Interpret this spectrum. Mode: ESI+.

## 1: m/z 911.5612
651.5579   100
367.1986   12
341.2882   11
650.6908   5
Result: C49H84O13P+; most likely C49H83O13P as [M+H]+. No structure assigned. This scan alone may not settle the call. (p = 0.87). Elutes at 49.7 min.
Fragment ions: 651.5579 C40H75O6+

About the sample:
Source: Homo sapiens
Instrument: LTQ Orbitrap Velos
Run details: material: Calu-3 2B4 cells; method: lipidomics, positive mode; treatment: MERS-CoV delta35 mutant infection; time: 18 hours
Study: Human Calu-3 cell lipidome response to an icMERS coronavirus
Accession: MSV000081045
